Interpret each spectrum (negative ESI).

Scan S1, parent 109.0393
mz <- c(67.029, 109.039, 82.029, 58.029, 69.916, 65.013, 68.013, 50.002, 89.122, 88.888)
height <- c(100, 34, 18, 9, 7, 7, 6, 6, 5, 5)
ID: Mass differences fit HCN to 82.029, C2H2O to 67.029. No formula scored well. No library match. Retention time: 3.1 min.

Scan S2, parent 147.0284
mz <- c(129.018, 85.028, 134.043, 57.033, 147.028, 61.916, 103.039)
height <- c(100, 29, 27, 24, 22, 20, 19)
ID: Mass differences fit H2O to 129.018, CO2 to 103.039. No formula scored well. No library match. Retention time: 10.8 min.

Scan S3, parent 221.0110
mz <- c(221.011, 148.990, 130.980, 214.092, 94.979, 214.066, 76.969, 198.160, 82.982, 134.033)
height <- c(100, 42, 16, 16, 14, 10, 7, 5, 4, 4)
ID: Likely inorganic or metal-containing ion. Estimated probability 0.80. Retention time: 7.1 min.

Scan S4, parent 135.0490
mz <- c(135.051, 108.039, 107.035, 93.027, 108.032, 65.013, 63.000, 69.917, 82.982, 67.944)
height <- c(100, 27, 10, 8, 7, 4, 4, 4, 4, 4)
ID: Mass differences fit HCN to 108.039. No formula scored well. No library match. Retention time: 6.1 min.

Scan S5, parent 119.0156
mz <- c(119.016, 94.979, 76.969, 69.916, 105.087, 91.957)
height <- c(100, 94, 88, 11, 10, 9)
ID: Likely inorganic or metal-containing ion. Estimated probability 0.80. Retention time: 28.5 min.

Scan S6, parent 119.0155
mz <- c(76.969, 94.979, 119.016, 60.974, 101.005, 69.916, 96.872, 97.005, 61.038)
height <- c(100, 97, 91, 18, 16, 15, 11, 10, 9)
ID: Likely inorganic or metal-containing ion. Estimated probability 0.80. Retention time: 29.9 min.

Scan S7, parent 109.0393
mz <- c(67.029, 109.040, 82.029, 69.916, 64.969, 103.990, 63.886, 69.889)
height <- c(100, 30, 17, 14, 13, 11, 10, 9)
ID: Mass differences fit HCN to 82.029, C2H2O to 67.029. No formula scored well. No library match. Retention time: 6.1 min.

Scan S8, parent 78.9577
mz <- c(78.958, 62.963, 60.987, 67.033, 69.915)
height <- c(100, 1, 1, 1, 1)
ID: Likely inorganic or metal-containing ion. Estimated probability 0.65. Retention time: 12.3 min.

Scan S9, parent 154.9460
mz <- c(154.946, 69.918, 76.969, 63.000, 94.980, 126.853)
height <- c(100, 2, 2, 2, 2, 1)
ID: Likely inorganic or metal-containing ion. Estimated probability 0.65. Retention time: 17.4 min.

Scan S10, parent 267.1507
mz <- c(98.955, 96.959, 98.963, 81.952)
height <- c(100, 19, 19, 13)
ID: Likely inorganic or metal-containing ion. Estimated probability 0.80. The spectrum may be mixed. Retention time: 2.8 min.

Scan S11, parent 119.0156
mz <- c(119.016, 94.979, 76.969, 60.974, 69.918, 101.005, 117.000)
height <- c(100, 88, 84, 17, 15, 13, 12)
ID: Likely inorganic or metal-containing ion. Estimated probability 0.80. Retention time: 23.3 min.

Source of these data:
Source: Mus musculus
Mass spectrometer: Thermo Q Exactive Orbitrap
Health: oxygen-induced retinopathy
Treatment: vehicle (PBS)
Material: retina
Time: postnatal day 17
Strain: C57BL/6J
This injection: sample source: Retina
Study: Exogenous L-serine supply protects against retinopathy of prematurity in a murine model
Repository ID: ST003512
